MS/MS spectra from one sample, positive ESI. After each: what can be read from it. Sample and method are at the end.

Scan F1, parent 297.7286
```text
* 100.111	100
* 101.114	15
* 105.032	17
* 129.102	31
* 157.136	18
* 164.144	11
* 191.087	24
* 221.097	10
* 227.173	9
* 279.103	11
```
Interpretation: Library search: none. No confident formula. tR 8.8 min.

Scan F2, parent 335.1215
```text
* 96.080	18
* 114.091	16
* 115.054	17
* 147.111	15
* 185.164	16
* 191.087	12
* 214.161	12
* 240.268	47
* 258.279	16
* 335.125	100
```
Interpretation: Ion formula probably C16H19N2O6+. This scan alone may not settle the call. tR 9.4 min.

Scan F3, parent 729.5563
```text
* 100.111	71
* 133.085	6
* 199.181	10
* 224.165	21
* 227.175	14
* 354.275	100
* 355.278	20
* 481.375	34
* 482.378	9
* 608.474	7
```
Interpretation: Ion C41H73N6O5+, likely [M+H]+ of C41H72N6O5; structure open. tR 9.0 min.
Chance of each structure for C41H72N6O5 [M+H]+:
CNC(CC(C)C)C(=O)N(C)C(CC(C)C)C(=O)NC(C(=O)N(C)C(CC(C)C)C(=O)N(C)C(CC(C)C)C(=O)NCCc1ccccc1)C(C)C (6%)
CNC(CC(C)C)C(=O)NC(C(=O)N(C)C(CC(C)C)C(=O)N(C)C(CC(C)C)C(=O)N(C)C(CC(C)C)C(=O)NCCc1ccccc1)C(C)C (in silico) (6%)
something else (88%)
Annotated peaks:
224.165 C13H22NO2+
199.181 C11H23N2O+
100.111 C6H14N+

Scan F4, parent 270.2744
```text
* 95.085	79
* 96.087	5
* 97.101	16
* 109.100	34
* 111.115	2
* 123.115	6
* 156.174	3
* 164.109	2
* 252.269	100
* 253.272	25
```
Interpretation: Ion formula probably C17H36NO+. This scan alone may not settle the call. tR 9.4 min.
Annotated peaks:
252.269 C17H34N+
123.115 C9H15+
109.100 C8H13+
97.101 C7H13+
95.085 C7H11+

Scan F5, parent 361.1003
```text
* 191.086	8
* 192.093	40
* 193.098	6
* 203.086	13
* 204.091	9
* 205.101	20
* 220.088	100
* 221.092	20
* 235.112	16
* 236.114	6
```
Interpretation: Ion C20H18NaO5+, likely [M+Na]+ of C20H18O5; structure open. This ion alone may not settle the call. tR 9.5 min.
Annotated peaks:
235.112 C17H15O+
205.101 C16H13+
191.086 C15H11+

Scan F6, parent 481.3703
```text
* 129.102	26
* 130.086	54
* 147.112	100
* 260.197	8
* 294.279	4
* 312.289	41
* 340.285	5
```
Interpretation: Ion formula probably C26H49N4O4+. tR 8.8 min.
Annotated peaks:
340.285 C20H38NO3+
312.289 C19H38NO2+
294.279 C19H36NO+
147.112 C6H15N2O2+
130.086 C6H12NO2+

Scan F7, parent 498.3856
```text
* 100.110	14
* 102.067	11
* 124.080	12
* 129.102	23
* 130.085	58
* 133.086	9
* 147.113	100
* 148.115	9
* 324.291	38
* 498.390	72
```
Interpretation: Ion C27H52N3O5+, likely [M+H]+ of C27H51N3O5; structure open. tR 8.9 min.
Annotated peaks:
498.390 precursor
324.291 C20H38NO2+
147.113 C6H15N2O2+
130.085 C6H12NO2+
100.110 C6H14N+

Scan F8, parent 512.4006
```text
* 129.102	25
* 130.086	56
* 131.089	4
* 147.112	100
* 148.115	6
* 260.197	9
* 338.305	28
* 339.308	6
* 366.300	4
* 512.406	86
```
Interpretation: Ion C28H54N3O5+, likely [M+H]+ of C28H53N3O5; structure open. tR 9.1 min.
Annotated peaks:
512.406 precursor
366.300 C22H40NO3+
338.305 C21H40NO2+
147.112 C6H15N2O2+
130.086 C6H12NO2+

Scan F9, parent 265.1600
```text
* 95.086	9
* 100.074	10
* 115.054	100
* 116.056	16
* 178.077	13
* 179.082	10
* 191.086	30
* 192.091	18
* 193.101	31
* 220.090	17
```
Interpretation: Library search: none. No confident formula. Fragments with one fitting formula: 95.086 C7H11+. tR 8.9 min.

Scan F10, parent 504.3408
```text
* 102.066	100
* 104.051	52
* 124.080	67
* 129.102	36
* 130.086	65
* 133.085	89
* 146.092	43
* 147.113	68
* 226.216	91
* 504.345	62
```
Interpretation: Ion C25H50N3O5S+, likely [M+H]+ of C25H49N3O5S; structure open. Class: Polypeptides. This scan alone may not settle the call. tR 8.6 min.
Chance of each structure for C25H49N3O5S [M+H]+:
CCCCCCCCCCCC(O)CC(=O)NC(CCSC)C(=O)NC(CCCCN)C(=O)O (in silico) (17%)
something else (83%)
Annotated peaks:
504.345 precursor
226.216 C14H28NO+
147.113 C6H15N2O2+
146.092 C5H12N3O2+
130.086 C6H12NO2+
104.051 C4H10NS+
102.066 C3H8N3O+

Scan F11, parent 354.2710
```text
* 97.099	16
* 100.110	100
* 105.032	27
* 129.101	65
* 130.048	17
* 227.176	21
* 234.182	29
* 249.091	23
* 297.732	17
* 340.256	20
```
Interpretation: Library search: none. Ranked ion formulas (unconfirmed): C19H36N3O3+ (66% of fragment height). Fragments with one fitting formula: 100.110 C6H14N+, 97.099 C7H13+. tR 9.3 min.

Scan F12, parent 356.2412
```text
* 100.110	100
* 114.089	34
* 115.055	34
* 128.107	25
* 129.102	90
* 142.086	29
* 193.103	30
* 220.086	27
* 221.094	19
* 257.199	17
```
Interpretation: Ion formula probably C19H34NO5+. This ion alone may not settle the call. tR 9.0 min.
Annotated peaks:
142.086 C7H12NO2+
128.107 C7H14NO+
115.055 C9H7+
114.089 C6H12NO+
100.110 C6H14N+

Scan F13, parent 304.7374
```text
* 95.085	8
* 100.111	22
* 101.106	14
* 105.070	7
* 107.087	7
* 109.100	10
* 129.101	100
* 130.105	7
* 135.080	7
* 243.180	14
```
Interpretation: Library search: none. No confident formula. Fragments with one fitting formula: 101.106 C5H13N2+, 100.111 C6H14N+. tR 9.0 min.

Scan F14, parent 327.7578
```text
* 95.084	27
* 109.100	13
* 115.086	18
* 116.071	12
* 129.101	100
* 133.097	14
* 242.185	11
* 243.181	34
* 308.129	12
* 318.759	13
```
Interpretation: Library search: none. No confident formula. Fragments with one fitting formula: 116.071 C5H10NO2+, 115.086 C5H11N2O+. tR 8.7 min.

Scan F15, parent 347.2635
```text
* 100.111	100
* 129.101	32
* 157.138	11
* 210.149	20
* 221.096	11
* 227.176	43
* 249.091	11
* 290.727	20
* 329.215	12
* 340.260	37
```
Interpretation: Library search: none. No confident formula. Fragments with one fitting formula: 100.111 C6H14N+. tR 9.0 min.

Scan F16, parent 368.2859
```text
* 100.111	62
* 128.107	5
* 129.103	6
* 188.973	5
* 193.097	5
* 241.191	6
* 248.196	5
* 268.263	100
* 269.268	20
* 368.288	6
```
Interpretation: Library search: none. Ranked ion formulas (unconfirmed): C20H38N3O3+ (69% of fragment height). Fragments with one fitting formula: 100.111 C6H14N+. tR 9.3 min.

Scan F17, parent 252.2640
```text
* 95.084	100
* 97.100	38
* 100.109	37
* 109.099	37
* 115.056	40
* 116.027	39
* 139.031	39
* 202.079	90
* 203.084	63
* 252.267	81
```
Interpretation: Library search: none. No confident formula. Fragments with one fitting formula: 97.100 C7H13+. tR 9.4 min.

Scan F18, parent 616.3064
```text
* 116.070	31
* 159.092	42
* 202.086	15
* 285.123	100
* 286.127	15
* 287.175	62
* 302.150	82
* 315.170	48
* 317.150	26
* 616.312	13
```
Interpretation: Ion C34H42N5O6+, likely [M+H]+ of C34H41N5O6; structure open. Class: Peptidomimetics. tR 8.6 min.
Annotated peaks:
616.312 precursor
202.086 C12H12NO2+
159.092 C10H11N2+
116.070 C5H10NO2+

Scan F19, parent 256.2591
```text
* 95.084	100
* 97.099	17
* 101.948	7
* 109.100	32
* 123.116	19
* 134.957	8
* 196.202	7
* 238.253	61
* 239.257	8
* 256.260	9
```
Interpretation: Ion formula probably C16H34NO+. This ion alone may not settle the call. tR 8.9 min.
Annotated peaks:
256.260 precursor
238.253 C16H32N+
123.116 C9H15+
109.100 C8H13+
97.099 C7H13+
95.084 C7H11+

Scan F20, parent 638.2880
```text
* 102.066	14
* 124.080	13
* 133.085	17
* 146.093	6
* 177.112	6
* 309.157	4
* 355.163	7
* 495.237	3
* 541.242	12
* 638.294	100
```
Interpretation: Ion formula probably C34H41N5NaO6+. tR 8.6 min.
Annotated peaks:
638.294 precursor
102.066 C3H8N3O+

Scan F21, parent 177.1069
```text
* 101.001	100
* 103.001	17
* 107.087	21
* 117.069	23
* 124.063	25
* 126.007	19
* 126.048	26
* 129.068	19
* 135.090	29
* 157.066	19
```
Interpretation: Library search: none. No confident formula. tR 8.9 min.

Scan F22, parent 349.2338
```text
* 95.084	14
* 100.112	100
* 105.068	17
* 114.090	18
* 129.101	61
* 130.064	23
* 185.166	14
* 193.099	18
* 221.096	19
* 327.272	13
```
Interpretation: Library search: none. No confident formula. Fragments with one fitting formula: 100.112 C6H14N+. tR 8.7 min.

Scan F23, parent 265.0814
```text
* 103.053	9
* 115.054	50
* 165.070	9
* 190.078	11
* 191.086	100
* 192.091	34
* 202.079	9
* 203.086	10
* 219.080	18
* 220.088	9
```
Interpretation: Ion C17H13O3+, likely [M+H]+ of C17H12O3; structure open. tR 9.5 min.
Chance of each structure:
Ralfuranone J, O=C1OC(O)C(c2ccccc2)=C1C(O)c1ccccc1 as [M+H-H2O]+ (5%)
O=C1OC(=O)C(c2ccccc2)=C1Cc1ccccc1 as [M+H]+ (4%)
4,5-diphenylfuran-3-carboxylic acid, O=C(O)c1coc(-c2ccccc2)c1-c1ccccc1 as [M+H]+ (3%)
something else (88%)
Annotated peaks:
219.080 C16H11O+
203.086 C16H11+
191.086 C15H11+
165.070 C13H9+
115.054 C9H7+
103.053 C8H7+

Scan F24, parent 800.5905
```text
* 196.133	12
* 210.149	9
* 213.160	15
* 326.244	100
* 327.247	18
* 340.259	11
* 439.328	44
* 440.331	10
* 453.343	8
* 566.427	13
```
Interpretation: Ion C44H78N7O6+, likely [M+H]+ of C44H77N7O6; structure open. Class: Carboxylic acids and derivatives. tR 8.8 min.
Chance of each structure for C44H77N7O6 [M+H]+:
CNC(C(=O)NC(C(=O)N(C)C(C(=O)N(C)C(C(=O)N(C)C(C(=O)N(C)C(CC(C)C)C(=O)NCCc1ccccc1)C(C)C)C(C)C)C(C)C)C(C)C)C(C)C (in silico) (12%)
Rhabdopeptide 5, CNC(CC(C)C)C(=O)N(C)C(C(=O)NC(C(=O)N(C)C(C(=O)N(C)C(C(=O)N(C)C(C(=O)NCCc1ccccc1)C(C)C)C(C)C)C(C)C)C(C)C)C(C)C (6%)
something else (82%)
Annotated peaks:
213.160 C11H21N2O2+
210.149 C12H20NO2+
196.133 C11H18NO2+

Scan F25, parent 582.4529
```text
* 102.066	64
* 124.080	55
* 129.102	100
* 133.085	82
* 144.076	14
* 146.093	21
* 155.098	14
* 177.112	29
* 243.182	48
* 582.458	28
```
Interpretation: Ion C31H60N5O5+, likely [M+H]+ of C31H59N5O5; structure open. This scan alone may not settle the call. tR 8.8 min.
Annotated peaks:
582.458 precursor
144.076 C5H10N3O2+
102.066 C3H8N3O+

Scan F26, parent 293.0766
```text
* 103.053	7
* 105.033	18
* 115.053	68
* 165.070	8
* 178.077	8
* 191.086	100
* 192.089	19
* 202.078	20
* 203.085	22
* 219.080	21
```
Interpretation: Ion C18H13O4+, likely [M+H]+ of C18H12O4; structure open. This scan alone may not settle the call. tR 9.5 min.
Chance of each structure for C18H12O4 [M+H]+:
O=C1OC(=O)C2C1C1OC2(c2ccccc2)c2ccccc21 (12%)
Ralfuranone I, O=C(O)C1=C(c2ccccc2)C(=Cc2ccccc2)C(=O)O1 (10%)
3,6-diphenylcyclohexane-1,2,4,5-tetrone, O=C1C(=O)C(c2ccccc2)C(=O)C(=O)C1c1ccccc1 (3%)
something else (75%)
Annotated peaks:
219.080 C16H11O+
203.085 C16H11+
191.086 C15H11+
165.070 C13H9+
115.053 C9H7+
105.033 C7H5O+
103.053 C8H7+

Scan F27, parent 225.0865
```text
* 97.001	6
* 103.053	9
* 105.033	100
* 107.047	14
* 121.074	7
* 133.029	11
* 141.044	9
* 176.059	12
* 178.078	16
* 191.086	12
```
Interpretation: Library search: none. Ranked ion formulas (unconfirmed): C10H13N2O4+ (58% of fragment height). tR 9.3 min.

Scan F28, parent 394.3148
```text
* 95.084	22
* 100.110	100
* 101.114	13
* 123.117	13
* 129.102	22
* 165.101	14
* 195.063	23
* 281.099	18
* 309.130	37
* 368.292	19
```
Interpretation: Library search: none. No confident formula. Fragments with one fitting formula: 123.117 C9H15+, 100.110 C6H14N+. tR 9.0 min.

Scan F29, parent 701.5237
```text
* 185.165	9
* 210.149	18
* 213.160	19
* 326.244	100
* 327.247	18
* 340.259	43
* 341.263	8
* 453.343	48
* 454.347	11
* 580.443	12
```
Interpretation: [M+H]+ of C39H68N6O5; probably Rhabdopeptide 700.5, CNC(C(=O)N(C)C(CC(C)C)C(=O)N(C)C(C(=O)N(C)C(C(=O)N(C)C(C(=O)NCCc1ccccc1)C(C)C)C(C)C)C(C)C)C(C)C or a near isomer. tR 8.6 min.
Annotated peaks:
213.160 C11H21N2O2+
210.149 C12H20NO2+
185.165 C10H21N2O+

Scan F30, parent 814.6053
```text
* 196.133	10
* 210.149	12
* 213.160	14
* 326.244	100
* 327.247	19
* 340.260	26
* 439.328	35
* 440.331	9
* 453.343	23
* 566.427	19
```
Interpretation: Ion formula probably C45H80N7O6+. tR 9.1 min.
Annotated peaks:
213.160 C11H21N2O2+
210.149 C12H20NO2+
196.133 C11H18NO2+

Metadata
Species: Photorhabdus or Xenorhabdus
Instrument: impact
Preparation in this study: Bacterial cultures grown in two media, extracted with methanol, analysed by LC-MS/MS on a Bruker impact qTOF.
Material: bacterial culture extract
Method: Bruker impact qTOF LC-MS/MS
Extract: methanol
Dataset: PhotoXeno Thai screen
Tags: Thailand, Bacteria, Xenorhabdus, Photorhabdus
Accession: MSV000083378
